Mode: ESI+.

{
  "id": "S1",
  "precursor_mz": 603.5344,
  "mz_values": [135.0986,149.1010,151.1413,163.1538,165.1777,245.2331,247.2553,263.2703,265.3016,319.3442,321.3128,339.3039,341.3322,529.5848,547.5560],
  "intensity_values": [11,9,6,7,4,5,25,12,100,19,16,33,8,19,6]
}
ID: Ion formula C39H71O4+; adduct and structure open. A better scan would help confirm this. Much of the strong signal is not assigned to this ion. Elutes at 28.8 min.

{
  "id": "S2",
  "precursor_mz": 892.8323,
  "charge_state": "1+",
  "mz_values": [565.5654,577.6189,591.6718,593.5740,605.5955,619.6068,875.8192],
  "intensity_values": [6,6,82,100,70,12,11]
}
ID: Tentative composition C56H110NO6+. Elutes at 29.0 min.

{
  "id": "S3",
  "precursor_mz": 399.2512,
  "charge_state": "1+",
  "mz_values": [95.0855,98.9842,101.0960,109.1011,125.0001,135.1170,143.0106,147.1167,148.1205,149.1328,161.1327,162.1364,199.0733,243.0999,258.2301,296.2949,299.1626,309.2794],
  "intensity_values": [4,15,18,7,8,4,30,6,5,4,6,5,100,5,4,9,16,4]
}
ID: Likely Tri(butoxyethyl)phosphate, CCCCOCCOP(=O)(OCCOCCCC)OCCOCCCC (C18H39O7P, [M+H]+). Elutes at 29.1 min.
Peak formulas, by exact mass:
95.0855: C7H11+
98.9842: H4O4P+
101.0960: C6H13O+ (piece *CCOCCCC)
109.1011: C8H13+
125.0001: C2H6O4P+
135.1170: C10H15+
143.0106: C2H8O5P+
147.1167: C11H15+
149.1328: C11H17+
161.1327: C12H17+
199.0733: C6H16O5P+
243.0999: C8H20O6P+ loss of C10H20O
299.1626: C12H28O6P+ (piece *OP(=O)(OCCOCCCC)OCCOCCCC)
Candidates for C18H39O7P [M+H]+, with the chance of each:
Tri(butoxyethyl)phosphate, CCCCOCCOP(=O)(OCCOCCCC)OCCOCCCC, p=0.88
other, p=0.12

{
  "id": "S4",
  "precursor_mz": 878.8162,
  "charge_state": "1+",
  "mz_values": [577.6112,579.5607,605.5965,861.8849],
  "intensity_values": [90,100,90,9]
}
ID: Tentative composition C55H108NO6+. Elutes at 28.9 min.

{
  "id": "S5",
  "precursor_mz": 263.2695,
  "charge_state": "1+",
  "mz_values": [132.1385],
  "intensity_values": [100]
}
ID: Tentative composition C14H35N2O2+. Elutes at 29.1 min.
Peak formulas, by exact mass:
132.1385: C7H18NO+ loss of C7H17NO

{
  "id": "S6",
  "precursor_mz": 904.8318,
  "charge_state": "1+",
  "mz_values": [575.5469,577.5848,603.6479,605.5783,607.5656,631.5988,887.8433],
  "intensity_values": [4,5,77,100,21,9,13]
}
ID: Ion formula C57H110NO6+; adduct and structure open. A better scan would help confirm this. Elutes at 28.9 min.

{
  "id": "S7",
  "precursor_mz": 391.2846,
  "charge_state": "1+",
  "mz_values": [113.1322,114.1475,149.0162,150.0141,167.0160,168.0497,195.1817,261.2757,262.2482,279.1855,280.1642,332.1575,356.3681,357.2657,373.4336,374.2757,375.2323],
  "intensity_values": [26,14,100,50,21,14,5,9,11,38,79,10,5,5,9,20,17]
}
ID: Tentative composition C24H39O4+. A better scan would help confirm this. Much of the strong signal is not assigned to this ion. Elutes at 29.1 min.

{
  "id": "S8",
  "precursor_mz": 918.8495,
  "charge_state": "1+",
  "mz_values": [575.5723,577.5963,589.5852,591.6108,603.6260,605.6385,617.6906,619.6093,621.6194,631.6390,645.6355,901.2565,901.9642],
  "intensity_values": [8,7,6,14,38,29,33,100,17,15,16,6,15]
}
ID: Tentative composition C58H112NO6+. Elutes at 29.2 min.

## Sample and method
Organism or sample type: Homo sapiens
MS platform: LTQ Velos ETD
Material: blood plasma
Clinical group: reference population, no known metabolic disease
Method: LC-MS/MS lipidomics positive mode
Dataset: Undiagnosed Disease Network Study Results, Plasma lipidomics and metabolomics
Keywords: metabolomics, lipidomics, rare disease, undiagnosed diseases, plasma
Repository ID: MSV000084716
